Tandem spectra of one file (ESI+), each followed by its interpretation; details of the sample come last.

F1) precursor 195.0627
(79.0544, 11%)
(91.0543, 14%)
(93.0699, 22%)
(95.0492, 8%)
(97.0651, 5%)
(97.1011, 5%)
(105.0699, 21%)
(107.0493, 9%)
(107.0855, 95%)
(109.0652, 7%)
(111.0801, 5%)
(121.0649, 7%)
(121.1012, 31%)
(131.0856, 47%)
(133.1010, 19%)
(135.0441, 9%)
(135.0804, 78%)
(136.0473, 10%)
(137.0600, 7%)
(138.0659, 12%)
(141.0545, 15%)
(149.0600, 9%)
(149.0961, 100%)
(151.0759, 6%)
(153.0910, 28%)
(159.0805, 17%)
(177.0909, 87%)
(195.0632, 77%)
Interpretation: Tentative composition C8H12NaO4+. tR 1.3 min.

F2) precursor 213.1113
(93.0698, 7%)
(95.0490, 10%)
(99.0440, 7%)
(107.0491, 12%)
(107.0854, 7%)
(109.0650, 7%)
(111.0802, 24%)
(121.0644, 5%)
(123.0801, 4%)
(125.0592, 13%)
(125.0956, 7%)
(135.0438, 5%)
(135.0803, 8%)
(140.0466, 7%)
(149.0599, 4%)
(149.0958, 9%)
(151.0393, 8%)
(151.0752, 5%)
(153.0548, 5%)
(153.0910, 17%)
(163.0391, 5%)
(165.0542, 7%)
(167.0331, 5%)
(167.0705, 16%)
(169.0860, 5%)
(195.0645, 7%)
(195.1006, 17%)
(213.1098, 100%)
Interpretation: Mass differences fit H2O to 195.1006, C2H6O to 167.0705, C2H4O2 to 153.0910, CH2O2 + H2O to 149.0958. Small ions: 167.0705 C9H11O3+, 153.0548 C8H9O3+, 149.0958 C10H13O+, 111.0802 C7H11O+, 109.0650 C7H9O+, 107.0854 C8H11+, 107.0491 C7H7O+, 99.0440 C5H7O2+, 95.0490 C6H7O+, 93.0698 C7H9+. tR 1.4 min.

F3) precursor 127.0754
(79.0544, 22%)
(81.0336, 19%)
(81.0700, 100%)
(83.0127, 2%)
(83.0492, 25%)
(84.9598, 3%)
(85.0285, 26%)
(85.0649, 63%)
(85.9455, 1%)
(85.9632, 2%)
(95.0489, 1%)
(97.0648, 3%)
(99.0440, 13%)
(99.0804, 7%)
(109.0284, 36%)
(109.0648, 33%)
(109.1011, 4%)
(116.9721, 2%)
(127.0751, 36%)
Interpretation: Likely formula C7H10O2 ([M+H]+, ion C7H11O2+). tR 1.4 min.
Structure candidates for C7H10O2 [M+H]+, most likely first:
- 2-oxohept-3-enal, CCCC=CC(=O)C=O 4%
- 5-propylfuran-3-one, CCCC1=CC(=O)CO1 4%
- 2-propylbut-2-enedial, CCCC(C=O)=CC=O 4%
- 4-oxohept-2-enal, CCCC(=O)C=CC=O 4%
- none of these 84%
Assigned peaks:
- m/z 127.0751 C7H11O2+ precursor
- m/z 109.0648 C7H9O+ (H2O lost)
- m/z 99.0804 C6H11O+ (CO lost)
- m/z 99.0440 C5H7O2+ (C2H4 lost)
- m/z 85.0649 C5H9O+ (C2H2O lost)
- m/z 85.0285 C4H5O2+ (C3H6 lost)
- m/z 83.0492 C5H7O+ (C2H4O lost)
- m/z 81.0700 C6H9+ (CH2O2 lost)
- m/z 81.0336 C5H5O+ (C2H6O lost)
- m/z 79.0544 C6H7+ (CH4O2 lost)

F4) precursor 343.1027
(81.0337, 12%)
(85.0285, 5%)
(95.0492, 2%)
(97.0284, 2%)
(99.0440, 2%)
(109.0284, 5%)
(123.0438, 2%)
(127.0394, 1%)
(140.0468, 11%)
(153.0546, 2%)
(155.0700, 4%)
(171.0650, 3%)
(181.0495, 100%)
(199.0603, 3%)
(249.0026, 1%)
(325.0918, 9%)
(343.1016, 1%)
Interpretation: Tentatively COc1cc(C(=O)OCC2OC(O)C(O)C(O)C2O)cc(OC)c1O or a related isomer (C15H20O10, [M+H-H2O]+). tR 1.4 min.
Structure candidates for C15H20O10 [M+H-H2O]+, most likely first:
- COc1cc(C(=O)OCC2OC(O)C(O)C(O)C2O)cc(OC)c1O 59%
- Benzoic acid + 1O, 2MeO, O-Hex, COc1cc(C(=O)OC2OC(CO)C(O)C(O)C2O)cc(OC)c1O 5%
- none of these 36%
Assigned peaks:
- m/z 343.1016 C15H19O9+ precursor
- m/z 325.0918 C15H17O8+ (H2O lost)
- m/z 181.0495 C9H9O4+ (C6H10O5 lost)
- m/z 155.0700 C8H11O3+ (C7H8O6 lost)
- m/z 140.0468 C7H8O3+•
- m/z 109.0284 C6H5O2+
- m/z 85.0285 C4H5O2+
- m/z 81.0337 C5H5O+

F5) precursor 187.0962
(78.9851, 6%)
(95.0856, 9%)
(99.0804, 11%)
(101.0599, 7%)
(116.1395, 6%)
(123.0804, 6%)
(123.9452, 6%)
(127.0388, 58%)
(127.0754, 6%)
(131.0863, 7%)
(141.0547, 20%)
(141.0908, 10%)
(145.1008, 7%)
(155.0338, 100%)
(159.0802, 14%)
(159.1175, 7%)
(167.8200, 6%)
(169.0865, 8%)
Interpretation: Likely formula C9H14O4 ([M+H]+, ion C9H15O4+). tR 1.4 min.

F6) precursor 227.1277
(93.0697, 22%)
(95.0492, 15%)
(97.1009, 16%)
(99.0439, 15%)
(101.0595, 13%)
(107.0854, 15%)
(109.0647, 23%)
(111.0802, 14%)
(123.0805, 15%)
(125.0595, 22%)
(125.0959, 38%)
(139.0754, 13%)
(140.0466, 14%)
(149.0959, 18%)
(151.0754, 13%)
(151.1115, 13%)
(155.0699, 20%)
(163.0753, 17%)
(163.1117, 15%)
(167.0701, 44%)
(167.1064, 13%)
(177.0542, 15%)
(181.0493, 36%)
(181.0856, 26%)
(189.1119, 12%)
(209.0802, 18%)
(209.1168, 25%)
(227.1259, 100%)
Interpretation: Mass differences fit H2O to 209.1168, C2H6O to 181.0856, C2H4O2 to 167.1064, CH2O2 + H2O to 163.1117. Small ions: 163.1117 C11H15O+, 151.1115 C10H15O+, 149.0959 C10H13O+, 125.0595 C7H9O2+, 111.0802 C7H11O+, 109.0647 C7H9O+, 107.0854 C8H11+, 101.0595 C5H9O2+, 99.0439 C5H7O2+, 97.1009 C7H13+, 95.0492 C6H7O+, 93.0697 C7H9+. tR 1.4 min.

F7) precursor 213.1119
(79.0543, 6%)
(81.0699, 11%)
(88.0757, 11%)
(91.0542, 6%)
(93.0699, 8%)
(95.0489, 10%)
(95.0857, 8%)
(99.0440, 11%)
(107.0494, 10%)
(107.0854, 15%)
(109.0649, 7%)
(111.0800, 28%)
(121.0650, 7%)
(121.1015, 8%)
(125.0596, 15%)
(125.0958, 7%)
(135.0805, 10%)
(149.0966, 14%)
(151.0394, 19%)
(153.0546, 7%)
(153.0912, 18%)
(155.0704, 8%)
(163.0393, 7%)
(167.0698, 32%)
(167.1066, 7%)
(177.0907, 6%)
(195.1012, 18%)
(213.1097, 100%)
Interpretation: Mass differences fit H2O to 195.1012, C2H6O to 167.0698, C2H4O2 to 153.0912, CH2O2 + H2O to 149.0966. Small ions: 155.0704 C8H11O3+, 153.0912 C9H13O2+, 153.0546 C8H9O3+, 149.0966 C10H13O+, 125.0596 C7H9O2+, 121.0650 C8H9O+, 109.0649 C7H9O+, 107.0854 C8H11+, 107.0494 C7H7O+, 99.0440 C5H7O2+, 95.0857 C7H11+, 95.0489 C6H7O+, 93.0699 C7H9+, 91.0542 C7H7+, 88.0757 C4H10NO+, 81.0699 C6H9+, 79.0543 C6H7+. Possible markers: 91.0542 (benzyl or tropylium). tR 1.5 min.

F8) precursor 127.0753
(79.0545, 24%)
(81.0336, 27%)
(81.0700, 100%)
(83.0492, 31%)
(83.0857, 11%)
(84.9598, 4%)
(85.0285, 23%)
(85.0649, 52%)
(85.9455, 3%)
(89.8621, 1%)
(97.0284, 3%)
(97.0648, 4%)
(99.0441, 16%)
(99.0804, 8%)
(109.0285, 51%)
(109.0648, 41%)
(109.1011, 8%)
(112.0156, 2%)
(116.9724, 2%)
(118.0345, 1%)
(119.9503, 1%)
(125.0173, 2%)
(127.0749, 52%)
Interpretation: Likely formula C7H10O2 ([M+H]+, ion C7H11O2+). tR 1.5 min.
Structure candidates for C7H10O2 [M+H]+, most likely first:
- 2-oxohept-3-enal, CCCC=CC(=O)C=O 4%
- 5-propylfuran-3-one, CCCC1=CC(=O)CO1 4%
- 2-propylbut-2-enedial, CCCC(C=O)=CC=O 4%
- 4-oxohept-2-enal, CCCC(=O)C=CC=O 4%
- none of these 84%
Assigned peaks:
- m/z 127.0749 C7H11O2+ precursor
- m/z 109.0648 C7H9O+ (H2O lost)
- m/z 99.0804 C6H11O+ (CO lost)
- m/z 99.0441 C5H7O2+ (C2H4 lost)
- m/z 97.0648 C6H9O+ (CH2O lost)
- m/z 85.0649 C5H9O+ (C2H2O lost)
- m/z 85.0285 C4H5O2+ (C3H6 lost)
- m/z 83.0857 C6H11+ (CO2 lost)
- m/z 83.0492 C5H7O+ (C2H4O lost)
- m/z 81.0700 C6H9+ (CH2O2 lost)
- m/z 81.0336 C5H5O+ (C2H6O lost)
- m/z 79.0545 C6H7+ (CH4O2 lost)

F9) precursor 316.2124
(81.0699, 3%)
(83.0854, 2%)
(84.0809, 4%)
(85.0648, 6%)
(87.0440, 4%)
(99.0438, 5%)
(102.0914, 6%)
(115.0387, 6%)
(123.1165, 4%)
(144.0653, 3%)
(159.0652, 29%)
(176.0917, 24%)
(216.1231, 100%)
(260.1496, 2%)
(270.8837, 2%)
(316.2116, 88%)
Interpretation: Tentatively COC(=O)CCC(=O)OCCN1C(C)(C)CC(O)CC1(C)C (C16H29NO5, [M+H]+). tR 1.5 min.
Structure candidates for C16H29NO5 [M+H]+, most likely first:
- COC(=O)CCC(=O)OCCN1C(C)(C)CC(O)CC1(C)C 66%
- C=C(CC(=O)OC)OOCCN1C(C)(C)CC(O)CC1(C)C 6%
- COC(=O)CCC(=O)OCCN1C(C)(C)CCC(O)C1(C)C 3%
- none of these 25%
Assigned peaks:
- m/z 316.2116 C16H30NO5+ precursor
- m/z 216.1231 C10H18NO4+ (C6H12O lost)
- m/z 176.0917 C7H14NO4+ (C9H16O lost)
- m/z 159.0652 C7H11O4+ (C9H19NO lost)
- m/z 123.1165 C9H15+ (C7H15NO5 lost)
- m/z 115.0387 C5H7O3+
- m/z 102.0914 C5H12NO+
- m/z 99.0438 C5H7O2+
- m/z 87.0440 C4H7O2+
- m/z 85.0648 C5H9O+
- m/z 84.0809 C5H10N+

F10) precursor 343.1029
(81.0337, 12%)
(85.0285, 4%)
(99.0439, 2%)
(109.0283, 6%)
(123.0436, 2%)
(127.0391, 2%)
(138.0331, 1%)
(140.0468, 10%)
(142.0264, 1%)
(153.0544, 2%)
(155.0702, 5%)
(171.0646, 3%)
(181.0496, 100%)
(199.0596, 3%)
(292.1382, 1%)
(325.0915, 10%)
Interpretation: Tentatively COc1cc(C(=O)OCC2OC(O)C(O)C(O)C2O)cc(OC)c1O or a related isomer (C15H20O10, [M+H-H2O]+). Class: Tannins. tR 1.5 min.
Structure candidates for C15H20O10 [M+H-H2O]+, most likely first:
- COc1cc(C(=O)OCC2OC(O)C(O)C(O)C2O)cc(OC)c1O 59%
- Benzoic acid + 1O, 2MeO, O-Hex, COc1cc(C(=O)OC2OC(CO)C(O)C(O)C2O)cc(OC)c1O 5%
- none of these 36%
Assigned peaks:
- m/z 325.0915 C15H17O8+ (H2O lost)
- m/z 181.0496 C9H9O4+ (C6H10O5 lost)
- m/z 155.0702 C8H11O3+ (C7H8O6 lost)
- m/z 109.0283 C6H5O2+
- m/z 81.0337 C5H5O+

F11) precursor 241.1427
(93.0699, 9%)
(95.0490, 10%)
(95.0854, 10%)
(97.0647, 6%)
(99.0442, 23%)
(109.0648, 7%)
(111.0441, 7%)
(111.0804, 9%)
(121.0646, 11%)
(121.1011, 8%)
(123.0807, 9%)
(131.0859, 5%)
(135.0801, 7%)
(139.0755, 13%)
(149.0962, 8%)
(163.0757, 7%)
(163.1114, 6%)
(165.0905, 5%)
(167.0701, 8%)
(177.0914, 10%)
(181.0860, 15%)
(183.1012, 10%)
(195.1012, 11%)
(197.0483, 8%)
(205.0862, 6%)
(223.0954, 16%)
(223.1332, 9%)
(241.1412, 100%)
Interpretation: Mass differences fit H2O to 223.1332, C2H6O to 195.1012, C6H10O4 to 95.0854. Small ions: 149.0962 C10H13O+, 139.0755 C8H11O2+, 121.0646 C8H9O+, 111.0804 C7H11O+, 111.0441 C6H7O2+, 109.0648 C7H9O+, 99.0442 C5H7O2+, 97.0647 C6H9O+, 95.0854 C7H11+, 95.0490 C6H7O+, 93.0699 C7H9+. tR 1.5 min.

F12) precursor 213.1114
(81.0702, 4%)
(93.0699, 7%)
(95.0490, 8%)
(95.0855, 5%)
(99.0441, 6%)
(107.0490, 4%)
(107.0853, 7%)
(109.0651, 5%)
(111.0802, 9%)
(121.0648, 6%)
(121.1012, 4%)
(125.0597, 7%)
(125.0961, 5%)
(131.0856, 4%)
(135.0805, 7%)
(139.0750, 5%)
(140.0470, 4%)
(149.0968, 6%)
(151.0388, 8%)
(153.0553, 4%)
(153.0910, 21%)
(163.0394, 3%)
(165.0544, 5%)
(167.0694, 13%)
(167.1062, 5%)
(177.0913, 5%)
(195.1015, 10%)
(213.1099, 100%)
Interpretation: Mass differences fit H2O to 195.1015, 2 H2O to 177.0913, C2H6O to 167.0694, C2H4O2 to 153.0910. Small ions: 153.0553 C8H9O3+, 125.0597 C7H9O2+, 121.0648 C8H9O+, 111.0802 C7H11O+, 109.0651 C7H9O+, 107.0853 C8H11+, 107.0490 C7H7O+, 99.0441 C5H7O2+, 95.0855 C7H11+, 95.0490 C6H7O+, 93.0699 C7H9+, 81.0702 C6H9+. tR 1.5 min.

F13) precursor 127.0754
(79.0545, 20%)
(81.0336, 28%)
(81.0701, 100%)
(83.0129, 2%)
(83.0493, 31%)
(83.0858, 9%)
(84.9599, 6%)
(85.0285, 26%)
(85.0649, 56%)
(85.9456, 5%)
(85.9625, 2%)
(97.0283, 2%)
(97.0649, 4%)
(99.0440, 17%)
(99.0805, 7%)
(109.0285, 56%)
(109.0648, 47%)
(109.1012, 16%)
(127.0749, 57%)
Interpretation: Likely formula C7H10O2 ([M+H]+, ion C7H11O2+). tR 1.6 min.
Structure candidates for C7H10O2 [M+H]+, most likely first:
- 2-oxohept-3-enal, CCCC=CC(=O)C=O 4%
- 5-propylfuran-3-one, CCCC1=CC(=O)CO1 4%
- 2-propylbut-2-enedial, CCCC(C=O)=CC=O 4%
- 4-oxohept-2-enal, CCCC(=O)C=CC=O 4%
- none of these 84%
Assigned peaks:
- m/z 127.0749 C7H11O2+ precursor
- m/z 109.0648 C7H9O+ (H2O lost)
- m/z 99.0805 C6H11O+ (CO lost)
- m/z 99.0440 C5H7O2+ (C2H4 lost)
- m/z 85.0649 C5H9O+ (C2H2O lost)
- m/z 85.0285 C4H5O2+ (C3H6 lost)
- m/z 83.0858 C6H11+ (CO2 lost)
- m/z 83.0493 C5H7O+ (C2H4O lost)
- m/z 81.0701 C6H9+ (CH2O2 lost)
- m/z 81.0336 C5H5O+ (C2H6O lost)
- m/z 79.0545 C6H7+ (CH4O2 lost)

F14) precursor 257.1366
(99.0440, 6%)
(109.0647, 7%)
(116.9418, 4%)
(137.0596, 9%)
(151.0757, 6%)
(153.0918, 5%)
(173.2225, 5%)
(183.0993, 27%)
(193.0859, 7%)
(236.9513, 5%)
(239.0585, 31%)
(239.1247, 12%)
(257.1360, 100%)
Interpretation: Tentative composition C11H22NaO5+. tR 1.6 min.
Assigned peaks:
- m/z 257.1360 C11H22NaO5+ precursor
- m/z 239.1247 C11H20NaO4+ (H2O lost)
- m/z 183.0993 C8H16NaO3+ (C3H6O2 lost)
- m/z 153.0918 C9H13O2+ (C2H9NaO3 lost)
- m/z 151.0757 C9H11O2+ (C2H11NaO3 lost)
- m/z 137.0596 C8H9O2+ (C3H13NaO3 lost)
- m/z 109.0647 C7H9O+ (C4H13NaO4 lost)
- m/z 99.0440 C5H7O2+ (C6H15NaO3 lost)

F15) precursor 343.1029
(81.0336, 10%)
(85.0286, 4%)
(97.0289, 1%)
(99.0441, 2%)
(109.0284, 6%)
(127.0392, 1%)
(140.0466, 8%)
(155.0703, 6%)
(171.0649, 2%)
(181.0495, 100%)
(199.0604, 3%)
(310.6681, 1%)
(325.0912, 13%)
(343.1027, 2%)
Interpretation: Tentatively COc1cc(C(=O)OCC2OC(O)C(O)C(O)C2O)cc(OC)c1O or a related isomer (C15H20O10, [M+H-H2O]+). Class: Tannins. tR 1.6 min.
Structure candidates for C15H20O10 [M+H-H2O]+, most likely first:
- COc1cc(C(=O)OCC2OC(O)C(O)C(O)C2O)cc(OC)c1O 59%
- Benzoic acid + 1O, 2MeO, O-Hex, COc1cc(C(=O)OC2OC(CO)C(O)C(O)C2O)cc(OC)c1O 5%
- none of these 36%
Assigned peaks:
- m/z 343.1027 C15H19O9+ precursor
- m/z 325.0912 C15H17O8+ (H2O lost)
- m/z 181.0495 C9H9O4+ (C6H10O5 lost)
- m/z 155.0703 C8H11O3+ (C7H8O6 lost)
- m/z 109.0284 C6H5O2+
- m/z 85.0286 C4H5O2+
- m/z 81.0336 C5H5O+

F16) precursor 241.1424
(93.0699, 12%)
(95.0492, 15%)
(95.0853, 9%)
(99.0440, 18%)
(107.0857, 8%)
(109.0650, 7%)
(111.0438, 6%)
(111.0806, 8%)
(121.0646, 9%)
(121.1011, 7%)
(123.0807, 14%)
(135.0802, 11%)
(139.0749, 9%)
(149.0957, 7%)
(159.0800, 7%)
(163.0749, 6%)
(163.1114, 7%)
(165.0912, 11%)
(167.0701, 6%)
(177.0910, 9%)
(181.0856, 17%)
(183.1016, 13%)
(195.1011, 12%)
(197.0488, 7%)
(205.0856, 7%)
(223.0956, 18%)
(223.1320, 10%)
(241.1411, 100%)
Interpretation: Mass differences fit H2O to 223.1320, C2H6O to 195.1011, C6H10O4 to 95.0853. Small ions: 165.0912 C10H13O2+, 121.0646 C8H9O+, 111.0806 C7H11O+, 111.0438 C6H7O2+, 109.0650 C7H9O+, 107.0857 C8H11+, 99.0440 C5H7O2+, 95.0853 C7H11+, 95.0492 C6H7O+, 93.0699 C7H9+. tR 1.6 min.

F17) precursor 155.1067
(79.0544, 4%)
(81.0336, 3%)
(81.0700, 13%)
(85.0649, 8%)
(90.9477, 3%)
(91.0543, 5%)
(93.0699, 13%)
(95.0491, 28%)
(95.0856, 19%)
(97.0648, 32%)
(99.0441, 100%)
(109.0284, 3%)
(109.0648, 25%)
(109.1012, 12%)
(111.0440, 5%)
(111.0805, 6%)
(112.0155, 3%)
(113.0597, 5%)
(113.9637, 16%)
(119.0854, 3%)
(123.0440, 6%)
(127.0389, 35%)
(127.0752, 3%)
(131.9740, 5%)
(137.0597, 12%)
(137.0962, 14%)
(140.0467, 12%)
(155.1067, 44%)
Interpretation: Likely formula C9H14O2 ([M+H]+, ion C9H15O2+). tR 1.6 min.
Assigned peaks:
- m/z 155.1067 C9H15O2+ precursor
- m/z 137.0962 C9H13O+ (H2O lost)
- m/z 113.0597 C6H9O2+ (C3H6 lost)
- m/z 111.0805 C7H11O+ (C2H4O lost)
- m/z 111.0440 C6H7O2+ (C3H8 lost)
- m/z 109.1012 C8H13+ (CH2O2 lost)
- m/z 109.0648 C7H9O+ (C2H6O lost)
- m/z 99.0441 C5H7O2+ (C4H8 lost)
- m/z 97.0648 C6H9O+ (C3H6O lost)
- m/z 95.0856 C7H11+ (C2H4O2 lost)
- m/z 95.0491 C6H7O+ (C3H8O lost)
- m/z 93.0699 C7H9+ (C2H6O2 lost)
- m/z 91.0543 C7H7+ (C2H8O2 lost)
- m/z 85.0649 C5H9O+ (C4H6O lost)
- m/z 81.0700 C6H9+ (C3H6O2 lost)
- m/z 79.0544 C6H7+ (C3H8O2 lost)

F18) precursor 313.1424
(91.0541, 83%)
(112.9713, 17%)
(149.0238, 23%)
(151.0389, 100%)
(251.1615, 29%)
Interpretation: Tentative composition C19H21O4+. tR 1.7 min.
Structure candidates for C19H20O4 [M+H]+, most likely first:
- Benzyl butyl phthalate, CCCCOC(=O)c1ccccc1C(=O)OCc1ccccc1 42%
- none of these 58%
Assigned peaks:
- m/z 151.0389 C8H7O3+ (C11H14O lost)
- m/z 149.0238 C8H5O3+ (C11H16O lost)
- m/z 91.0541 C7H7+

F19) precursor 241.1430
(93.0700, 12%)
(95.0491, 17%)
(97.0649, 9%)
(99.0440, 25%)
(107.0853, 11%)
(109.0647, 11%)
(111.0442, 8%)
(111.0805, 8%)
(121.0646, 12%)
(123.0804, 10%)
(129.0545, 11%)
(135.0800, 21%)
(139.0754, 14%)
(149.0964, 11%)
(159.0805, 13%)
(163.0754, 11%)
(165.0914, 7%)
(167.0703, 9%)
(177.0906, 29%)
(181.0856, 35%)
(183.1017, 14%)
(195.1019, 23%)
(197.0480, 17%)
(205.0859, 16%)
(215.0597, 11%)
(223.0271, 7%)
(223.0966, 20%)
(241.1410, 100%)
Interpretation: Mass differences fit C2H6O to 195.1019. Ranked ion formulas (unconfirmed): C13H21O4+ 0.85. The first would be C13H20O4 as [M+H]+. Assuming C13H21O4+: assigned ions: 195.1019 C11H15O3+, 183.1017 C10H15O3+, 181.0856 C10H13O3+, 177.0906 C11H13O2+, 167.0703 C9H11O3+, 165.0914 C10H13O2+, 163.0754 C10H11O2+, 159.0805 C11H11O+, 149.0964 C10H13O+, 139.0754 C8H11O2+, 129.0545 C6H9O3+, 121.0646 C8H9O+, 111.0805 C7H11O+, 111.0442 C6H7O2+, 109.0647 C7H9O+, 107.0853 C8H11+, 99.0440 C5H7O2+, 97.0649 C6H9O+, 95.0491 C6H7O+, 93.0700 C7H9+. tR 1.7 min.

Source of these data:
Organism listed for the study: Homo sapiens
Acquired on: Q Exactive
Material: surface swab
Setting: house
Extract: ethanol
Project: Homechem LCMS data
Accession: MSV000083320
